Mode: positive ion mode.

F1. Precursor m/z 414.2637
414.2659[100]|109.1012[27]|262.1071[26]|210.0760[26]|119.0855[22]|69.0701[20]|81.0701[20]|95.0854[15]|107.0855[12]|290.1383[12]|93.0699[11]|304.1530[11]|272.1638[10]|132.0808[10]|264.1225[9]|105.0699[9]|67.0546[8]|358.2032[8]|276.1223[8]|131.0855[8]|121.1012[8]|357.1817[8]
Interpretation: Tentative composition C25H36NO4+. This scan alone may not settle the call. (p = 0.87). tR 4.0 min.
Peak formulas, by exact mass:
67.0546 = C5H7+
69.0701 = C5H9+
81.0701 = C6H9+
93.0699 = C7H9+
95.0854 = C7H11+
105.0699 = C8H9+
107.0855 = C8H11+
109.1012 = C8H13+
119.0855 = C9H11+
121.1012 = C9H13+
132.0808 = C9H10N+
210.0760 = C10H12NO4+
262.1071 = C14H16NO4+
264.1225 = C14H18NO4+
272.1638 = C17H22NO2+
276.1223 = C15H18NO4+
290.1383 = C16H20NO4+
414.2659 = C25H36NO4+ (precursor)

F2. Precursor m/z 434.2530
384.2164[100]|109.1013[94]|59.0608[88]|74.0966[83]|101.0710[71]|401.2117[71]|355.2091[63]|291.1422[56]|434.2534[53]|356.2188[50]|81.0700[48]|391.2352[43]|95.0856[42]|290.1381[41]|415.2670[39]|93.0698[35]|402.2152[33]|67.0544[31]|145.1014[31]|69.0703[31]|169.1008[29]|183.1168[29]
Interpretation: Tentative composition C24H36NO6+. (p = 0.73). tR 4.1 min.
Peak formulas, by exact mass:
67.0544 = C5H7+
69.0703 = C5H9+
81.0700 = C6H9+
93.0698 = C7H9+
95.0856 = C7H11+
109.1013 = C8H13+
169.1008 = C13H13+
183.1168 = C14H15+
290.1381 = C16H20NO4+
356.2188 = C19H32O6+•
384.2164 = C23H30NO4+ loss of CH6O2
391.2352 = C22H33NO5+•
434.2534 = C24H36NO6+ (precursor)

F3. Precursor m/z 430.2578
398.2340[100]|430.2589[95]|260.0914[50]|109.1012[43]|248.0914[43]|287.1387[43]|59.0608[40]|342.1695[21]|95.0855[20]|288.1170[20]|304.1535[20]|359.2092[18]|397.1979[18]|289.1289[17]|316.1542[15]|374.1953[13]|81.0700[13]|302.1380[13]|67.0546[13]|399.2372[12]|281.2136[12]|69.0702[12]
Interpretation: Ion C25H36NO5+, likely [M+H]+ of C25H35NO5; structure open. (p = 0.76). tR 4.1 min.
Candidates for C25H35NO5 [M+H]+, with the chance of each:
SMTP-1, CC(C)=CCCC(C)=CCCC1(C)Oc2c(c(O)cc3c2CN(CCO)C3=O)CC1O, p=0.09
Stachybotramide, CC1CCC2C(C)(C)C(O)CCC2(C)C12Cc1c(O)cc3c(c1O2)CN(CCO)C3=O, p=0.05
none of these, p=0.86
Peak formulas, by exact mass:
67.0546 = C5H7+
69.0702 = C5H9+
81.0700 = C6H9+
95.0855 = C7H11+
109.1012 = C8H13+
248.0914 = C13H14NO4+
260.0914 = C14H14NO4+
281.2136 = C20H27N+•
302.1380 = C17H20NO4+
304.1535 = C17H22NO4+
316.1542 = C18H22NO4+
342.1695 = C20H24NO4+ loss of C5H12O
359.2092 = C21H29NO4+•
374.1953 = C21H28NO5+ loss of C4H8
398.2340 = C24H32NO4+ loss of CH4O
430.2589 = C25H36NO5+ (precursor)

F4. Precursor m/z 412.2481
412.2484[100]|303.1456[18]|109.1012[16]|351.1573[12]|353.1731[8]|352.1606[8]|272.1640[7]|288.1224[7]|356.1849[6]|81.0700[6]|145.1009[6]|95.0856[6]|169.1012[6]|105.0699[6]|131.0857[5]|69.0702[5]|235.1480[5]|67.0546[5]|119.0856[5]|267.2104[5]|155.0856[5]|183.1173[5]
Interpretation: Tentative composition C25H34NO4+. This ion alone may not settle the call. (p = 0.71). tR 4.1 min.
Peak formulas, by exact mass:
67.0546 = C5H7+
69.0702 = C5H9+
81.0700 = C6H9+
95.0856 = C7H11+
105.0699 = C8H9+
109.1012 = C8H13+
119.0856 = C9H11+
155.0856 = C12H11+
169.1012 = C13H13+
183.1173 = C14H15+
235.1480 = C18H19+
267.2104 = C20H27+
272.1640 = C17H22NO2+
288.1224 = C16H18NO4+
303.1456 = C17H21NO4+•
356.1849 = C21H26NO4+ loss of C4H8
412.2484 = C25H34NO4+ (precursor)

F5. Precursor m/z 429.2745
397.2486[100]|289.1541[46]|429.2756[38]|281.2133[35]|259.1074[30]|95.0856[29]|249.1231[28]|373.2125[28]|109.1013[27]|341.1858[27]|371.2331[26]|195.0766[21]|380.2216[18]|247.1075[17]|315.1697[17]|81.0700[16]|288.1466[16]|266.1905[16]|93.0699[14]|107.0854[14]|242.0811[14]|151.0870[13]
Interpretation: Ion C25H37N2O4+, likely [M+H]+ of C25H36N2O4; structure open. (p = 0.77). tR 4.2 min.
Peak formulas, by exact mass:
81.0700 = C6H9+
93.0699 = C7H9+
95.0856 = C7H11+
107.0854 = C8H11+
109.1013 = C8H13+
151.0870 = C8H11N2O+
195.0766 = C9H11N2O3+
242.0811 = C14H12NO3+
247.1075 = C13H15N2O3+
249.1231 = C13H17N2O3+
259.1074 = C14H15N2O3+
266.1905 = C19H24N+
281.2133 = C20H27N+•
288.1466 = C16H20N2O3+•
289.1541 = C16H21N2O3+
315.1697 = C18H23N2O3+
341.1858 = C20H25N2O3+ loss of C5H12O
371.2331 = C22H31N2O3+ loss of C3H6O
373.2125 = C21H29N2O4+ loss of C4H8
380.2216 = C24H30NO3+ loss of CH7NO
397.2486 = C24H33N2O3+ loss of CH4O
429.2756 = C25H37N2O4+ (precursor)

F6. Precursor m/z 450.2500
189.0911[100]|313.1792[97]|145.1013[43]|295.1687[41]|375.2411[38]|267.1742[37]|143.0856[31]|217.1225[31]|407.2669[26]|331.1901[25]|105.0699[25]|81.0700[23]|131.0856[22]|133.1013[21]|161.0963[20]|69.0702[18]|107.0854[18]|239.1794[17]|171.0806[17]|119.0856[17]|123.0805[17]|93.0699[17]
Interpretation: Tentative composition C24H36NO7+. This scan alone may not settle the call. (p = 0.57). tR 4.2 min.
Peak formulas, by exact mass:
69.0702 = C5H9+
81.0700 = C6H9+
93.0699 = C7H9+
105.0699 = C8H9+
107.0854 = C8H11+
119.0856 = C9H11+
123.0805 = C8H11O+
133.1013 = C10H13+
143.0856 = C11H11+
161.0963 = C11H13O+
171.0806 = C12H11O+
189.0911 = C12H13O2+
217.1225 = C14H17O2+
239.1794 = C18H23+
267.1742 = C19H23O+
313.1792 = C20H25O3+
331.1901 = C20H27O4+
375.2411 = C22H33NO4+•

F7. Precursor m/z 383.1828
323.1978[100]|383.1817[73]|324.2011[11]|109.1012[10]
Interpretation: Ion C21H28NaO5+, likely [M+Na]+ of C21H28O5; structure open. (p = 0.74). tR 4.2 min.
Candidates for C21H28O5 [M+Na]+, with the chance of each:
Aldosterone, CC12CCC(=O)C=C1CCC1C2C(O)CC2(C=O)C(C(=O)CO)CCC12, p=0.13
CC1=CC23C(=O)C(C(O)C(C)C4OC(=O)OC42C1)C1C(CC3C)C1(C)C, p=0.03
none of these, p=0.84
Peak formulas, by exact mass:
109.1012 = C8H13+
383.1817 = C21H28NaO5+ (precursor)

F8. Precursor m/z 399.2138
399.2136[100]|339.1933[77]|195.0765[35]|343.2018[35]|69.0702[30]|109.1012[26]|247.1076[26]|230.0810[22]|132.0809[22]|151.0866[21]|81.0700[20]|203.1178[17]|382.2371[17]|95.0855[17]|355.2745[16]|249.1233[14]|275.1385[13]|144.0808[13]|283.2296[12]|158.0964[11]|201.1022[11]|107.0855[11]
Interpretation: The ion is C22H32NaO5+. This scan alone may not settle the call. tR 4.3 min.

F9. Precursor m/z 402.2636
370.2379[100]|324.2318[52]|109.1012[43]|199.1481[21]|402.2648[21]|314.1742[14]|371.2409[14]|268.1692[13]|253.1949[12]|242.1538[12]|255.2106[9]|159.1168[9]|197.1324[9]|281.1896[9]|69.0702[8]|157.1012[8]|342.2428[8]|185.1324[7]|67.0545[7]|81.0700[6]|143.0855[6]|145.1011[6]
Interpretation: Ion C24H36NO4+, likely [M+H]+ of C24H35NO4; structure open. (p = 0.83). tR 4.3 min.
Peak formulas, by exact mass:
67.0545 = C5H7+
69.0702 = C5H9+
81.0700 = C6H9+
109.1012 = C8H13+
143.0855 = C11H11+
157.1012 = C12H13+
159.1168 = C12H15+
185.1324 = C14H17+
197.1324 = C15H17+
199.1481 = C15H19+
242.1538 = C16H20NO+
253.1949 = C19H25+
255.2106 = C19H27+
268.1692 = C18H22NO+
281.1896 = C20H25O+
314.1742 = C19H24NO3+ loss of C5H12O
324.2318 = C22H30NO+ loss of C2H6O3
342.2428 = C22H32NO2+ loss of C2H4O2
370.2379 = C23H32NO3+ loss of CH4O
402.2648 = C24H36NO4+ (precursor)

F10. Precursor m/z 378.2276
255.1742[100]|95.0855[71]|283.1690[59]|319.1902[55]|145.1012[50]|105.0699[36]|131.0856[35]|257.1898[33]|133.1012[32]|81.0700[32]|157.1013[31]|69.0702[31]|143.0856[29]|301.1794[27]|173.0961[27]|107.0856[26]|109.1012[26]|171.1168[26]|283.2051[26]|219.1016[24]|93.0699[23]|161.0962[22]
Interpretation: Tentative composition C21H32NO5+. (p = 0.83). tR 4.3 min.
Peak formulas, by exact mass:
69.0702 = C5H9+
81.0700 = C6H9+
93.0699 = C7H9+
95.0855 = C7H11+
105.0699 = C8H9+
107.0856 = C8H11+
109.1012 = C8H13+
133.1012 = C10H13+
143.0856 = C11H11+
157.1013 = C12H13+
161.0962 = C11H13O+
171.1168 = C13H15+
173.0961 = C12H13O+
219.1016 = C13H15O3+
255.1742 = C18H23O+
257.1898 = C18H25O+
283.1690 = C19H23O2+ loss of C2H9NO3
283.2051 = C20H27O+ loss of CH5NO4
301.1794 = C19H25O3+ loss of C2H7NO2
319.1902 = C19H27O4+ loss of C2H5NO

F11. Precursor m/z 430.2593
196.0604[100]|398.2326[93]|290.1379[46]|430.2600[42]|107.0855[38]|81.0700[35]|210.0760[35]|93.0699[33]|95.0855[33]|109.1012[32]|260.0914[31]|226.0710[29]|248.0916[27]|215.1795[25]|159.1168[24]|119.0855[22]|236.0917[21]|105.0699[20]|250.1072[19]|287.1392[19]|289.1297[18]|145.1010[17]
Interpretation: Mass differences fit CH4O to 398.2326. Tentative formulas, best first: C25H36NO5+, score 0.51. Assuming C25H36NO5+: fragment formulas: 398.2326 C24H32NO4+, 290.1379 C16H20NO4+, 260.0914 C14H14NO4+, 250.1072 C13H16NO4+, 248.0916 C13H14NO4+, 236.0917 C12H14NO4+, 226.0710 C10H12NO5+, 215.1795 C16H23+, 210.0760 C10H12NO4+, 196.0604 C9H10NO4+, 159.1168 C12H15+, 119.0855 C9H11+, 109.1012 C8H13+, 107.0855 C8H11+, 105.0699 C8H9+, 95.0855 C7H11+, 93.0699 C7H9+, 81.0700 C6H9+. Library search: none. tR 4.4 min.

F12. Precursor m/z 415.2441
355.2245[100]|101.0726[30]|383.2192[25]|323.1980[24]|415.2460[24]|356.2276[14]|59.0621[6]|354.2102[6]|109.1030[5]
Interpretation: Mass differences fit CH4O to 383.2192, C2H4O2 to 355.2245. No confident formula. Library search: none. tR 4.5 min.

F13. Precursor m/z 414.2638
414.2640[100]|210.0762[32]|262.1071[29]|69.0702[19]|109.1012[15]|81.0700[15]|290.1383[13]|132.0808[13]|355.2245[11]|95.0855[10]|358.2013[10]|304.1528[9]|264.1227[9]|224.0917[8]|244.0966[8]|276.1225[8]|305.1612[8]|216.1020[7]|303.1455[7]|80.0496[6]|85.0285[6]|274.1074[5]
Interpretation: Tentative composition C25H36NO4+. This scan alone may not settle the call. (p = 0.72). tR 4.5 min.
Candidates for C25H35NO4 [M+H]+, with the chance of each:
spongidine B, CC(=O)OCC1(C)CCCC2(C)C1CCC1(C)c3cc[n+](CC(=O)[O-])cc3CCC12, p=0.11
COC(=O)C1(C)CCCC2(C)C1CCC13C=C(C(C)C)C(CC21)C1C(=O)NC(=O)C13, p=0.06
none of these, p=0.83
Peak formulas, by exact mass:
69.0702 = C5H9+
80.0496 = C5H6N+
81.0700 = C6H9+
85.0285 = C4H5O2+
95.0855 = C7H11+
109.1012 = C8H13+
132.0808 = C9H10N+
210.0762 = C10H12NO4+
216.1020 = C13H14NO2+
224.0917 = C11H14NO4+
244.0966 = C14H14NO3+
262.1071 = C14H16NO4+
264.1227 = C14H18NO4+
274.1074 = C15H16NO4+
276.1225 = C15H18NO4+
290.1383 = C16H20NO4+
303.1455 = C17H21NO4+•
305.1612 = C17H23NO4+•
358.2013 = C21H28NO4+ loss of C4H8
414.2640 = C25H36NO4+ (precursor)

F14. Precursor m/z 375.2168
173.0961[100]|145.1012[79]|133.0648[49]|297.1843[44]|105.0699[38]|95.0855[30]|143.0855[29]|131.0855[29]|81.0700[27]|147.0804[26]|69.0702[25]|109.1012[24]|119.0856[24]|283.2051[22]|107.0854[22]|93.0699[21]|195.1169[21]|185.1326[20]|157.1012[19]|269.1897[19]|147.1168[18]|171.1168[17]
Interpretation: Ion C22H31O5+, likely [M+H]+ of C22H30O5; structure open. (p = 0.87). tR 4.5 min.
Candidates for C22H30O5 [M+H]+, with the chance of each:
CC(=O)OC1OC(=O)C(CCC=C(C)C)C2CCC(C)=CCC=C(C=O)C12, p=0.25
none of these, p=0.75
Peak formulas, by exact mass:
69.0702 = C5H9+
81.0700 = C6H9+
93.0699 = C7H9+
95.0855 = C7H11+
105.0699 = C8H9+
107.0854 = C8H11+
109.1012 = C8H13+
119.0856 = C9H11+
133.0648 = C9H9O+
143.0855 = C11H11+
147.0804 = C10H11O+
147.1168 = C11H15+
157.1012 = C12H13+
171.1168 = C13H15+
173.0961 = C12H13O+
185.1326 = C14H17+
195.1169 = C15H15+
269.1897 = C19H25O+
283.2051 = C20H27O+ loss of C2H4O4
297.1843 = C20H25O2+ loss of C2H6O3

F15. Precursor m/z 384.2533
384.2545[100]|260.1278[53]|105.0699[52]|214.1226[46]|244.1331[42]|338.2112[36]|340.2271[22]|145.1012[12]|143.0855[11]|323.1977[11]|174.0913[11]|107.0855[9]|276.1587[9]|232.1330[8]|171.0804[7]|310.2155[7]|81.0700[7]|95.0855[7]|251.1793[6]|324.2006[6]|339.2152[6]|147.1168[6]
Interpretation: Tentative composition C24H34NO3+. (p = 0.81). tR 4.7 min.
Peak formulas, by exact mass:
81.0700 = C6H9+
95.0855 = C7H11+
105.0699 = C8H9+
107.0855 = C8H11+
143.0855 = C11H11+
147.1168 = C11H15+
171.0804 = C12H11O+
174.0913 = C11H12NO+
214.1226 = C14H16NO+
232.1330 = C14H18NO2+
244.1331 = C15H18NO2+
251.1793 = C19H23+
260.1278 = C15H18NO3+
276.1587 = C16H22NO3+
310.2155 = C21H28NO+ loss of C3H6O2
338.2112 = C22H28NO2+ loss of C2H6O
340.2271 = C22H30NO2+ loss of C2H4O
384.2545 = C24H34NO3+ (precursor)

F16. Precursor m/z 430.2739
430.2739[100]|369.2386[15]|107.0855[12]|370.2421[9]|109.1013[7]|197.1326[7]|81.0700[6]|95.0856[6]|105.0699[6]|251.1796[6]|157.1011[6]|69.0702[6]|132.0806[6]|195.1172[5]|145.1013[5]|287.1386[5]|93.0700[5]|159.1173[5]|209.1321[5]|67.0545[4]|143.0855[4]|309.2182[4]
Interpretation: By mass alone: 159.1173 C12H15+, 157.1011 C12H13+, 143.0855 C11H11+, 132.0806 C9H10N+, 109.1013 C8H13+, 107.0855 C8H11+, 105.0699 C8H9+, 95.0856 C7H11+, 93.0700 C7H9+, 81.0700 C6H9+, 69.0702 C5H9+, 67.0545 C5H7+. No confident formula. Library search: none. tR 4.9 min.

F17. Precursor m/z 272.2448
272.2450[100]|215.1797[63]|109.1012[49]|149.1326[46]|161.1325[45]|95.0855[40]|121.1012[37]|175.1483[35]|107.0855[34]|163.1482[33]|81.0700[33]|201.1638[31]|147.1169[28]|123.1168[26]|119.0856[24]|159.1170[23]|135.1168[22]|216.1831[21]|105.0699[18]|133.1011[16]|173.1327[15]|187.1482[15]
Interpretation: Tentative composition C20H31+. What was isolated is the M+1 isotope of that ion. (p = 0.78). tR 4.9 min.

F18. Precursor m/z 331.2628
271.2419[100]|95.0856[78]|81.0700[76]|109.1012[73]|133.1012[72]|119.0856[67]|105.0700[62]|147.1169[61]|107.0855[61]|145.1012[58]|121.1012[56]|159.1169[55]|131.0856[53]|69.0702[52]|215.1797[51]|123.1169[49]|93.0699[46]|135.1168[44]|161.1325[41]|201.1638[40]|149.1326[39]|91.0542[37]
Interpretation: A weak lead: FA 22:4;O, C22H36O3, [M+H-H2O]+. (p = 0.80). tR 5.0 min.
Peak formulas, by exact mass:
69.0702 = C5H9+
81.0700 = C6H9+
91.0542 = C7H7+
93.0699 = C7H9+
95.0856 = C7H11+
105.0700 = C8H9+
107.0855 = C8H11+
109.1012 = C8H13+
119.0856 = C9H11+
121.1012 = C9H13+
123.1169 = C9H15+
133.1012 = C10H13+
135.1168 = C10H15+
147.1169 = C11H15+
149.1326 = C11H17+
159.1169 = C12H15+
161.1325 = C12H17+
201.1638 = C15H21+
215.1797 = C16H23+
271.2419 = C20H31+ loss of C2H4O2

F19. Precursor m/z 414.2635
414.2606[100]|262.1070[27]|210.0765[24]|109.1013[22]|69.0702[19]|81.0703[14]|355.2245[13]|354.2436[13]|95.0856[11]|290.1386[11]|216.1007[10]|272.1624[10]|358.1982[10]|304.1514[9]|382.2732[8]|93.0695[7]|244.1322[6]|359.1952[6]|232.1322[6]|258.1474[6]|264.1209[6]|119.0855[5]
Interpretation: Mass differences fit C2H4O2 to 354.2436. Tentative formulas, best first: C25H36NO4+, score 0.74. The first would be C25H35NO4 as [M+H]+. Assuming C25H36NO4+: peaks explained: 354.2436 C23H32NO2+, 290.1386 C16H20NO4+, 262.1070 C14H16NO4+, 244.1322 C15H18NO2+, 232.1322 C14H18NO2+, 210.0765 C10H12NO4+, 119.0855 C9H11+, 109.1013 C8H13+, 95.0856 C7H11+, 93.0695 C7H9+, 81.0703 C6H9+, 69.0702 C5H9+. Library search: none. tR 5.0 min.

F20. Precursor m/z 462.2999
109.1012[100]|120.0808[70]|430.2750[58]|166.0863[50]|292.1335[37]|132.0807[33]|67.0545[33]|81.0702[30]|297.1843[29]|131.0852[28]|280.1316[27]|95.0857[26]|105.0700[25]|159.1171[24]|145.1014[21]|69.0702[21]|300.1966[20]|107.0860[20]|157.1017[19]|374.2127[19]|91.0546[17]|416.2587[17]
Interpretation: Mass differences fit CH4O to 430.2750, C2H6O to 416.2587. Tentative formulas, best first: C30H40NO3+, score 0.84. The first would be C30H39NO3 as [M+H]+. Assuming C30H40NO3+: main product ions: 430.2750 C29H36NO2+, 416.2587 C28H34NO2+, 374.2127 C25H28NO2+, 300.1966 C19H26NO2+, 297.1843 C20H25O2+, 292.1335 C19H18NO2+, 166.0863 C9H12NO2+, 159.1171 C12H15+, 157.1017 C12H13+, 132.0807 C9H10N+, 120.0808 C8H10N+, 109.1012 C8H13+, 107.0860 C8H11+, 105.0700 C8H9+, 95.0857 C7H11+, 91.0546 C7H7+, 81.0702 C6H9+, 69.0702 C5H9+, 67.0545 C5H7+. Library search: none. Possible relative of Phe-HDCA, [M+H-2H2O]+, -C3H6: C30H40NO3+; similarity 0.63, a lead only. tR 5.0 min.

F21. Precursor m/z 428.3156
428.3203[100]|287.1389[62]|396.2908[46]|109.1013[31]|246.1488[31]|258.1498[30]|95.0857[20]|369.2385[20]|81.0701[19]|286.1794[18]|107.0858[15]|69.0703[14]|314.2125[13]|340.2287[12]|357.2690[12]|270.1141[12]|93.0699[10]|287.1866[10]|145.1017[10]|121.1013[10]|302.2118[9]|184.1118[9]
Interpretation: Mass differences fit CH4O to 396.2908. By mass alone: 121.1013 C9H13+, 109.1013 C8H13+, 107.0858 C8H11+, 95.0857 C7H11+, 93.0699 C7H9+, 81.0701 C6H9+, 69.0703 C5H9+. No confident formula. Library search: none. tR 5.2 min.

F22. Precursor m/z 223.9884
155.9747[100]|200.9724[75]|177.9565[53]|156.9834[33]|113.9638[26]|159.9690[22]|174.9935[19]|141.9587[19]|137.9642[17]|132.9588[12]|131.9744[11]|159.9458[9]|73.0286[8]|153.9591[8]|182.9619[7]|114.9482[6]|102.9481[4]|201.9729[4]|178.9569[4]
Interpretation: Likely inorganic or metal-containing ion. (p = 0.80). tR 5.3 min.

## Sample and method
Source given for the study: environmental samples
MS platform: Q Exactive
Preparation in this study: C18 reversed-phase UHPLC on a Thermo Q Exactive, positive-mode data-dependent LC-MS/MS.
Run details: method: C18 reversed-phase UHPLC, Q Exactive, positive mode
Dataset: EMP 500 Metabolomics
Tags: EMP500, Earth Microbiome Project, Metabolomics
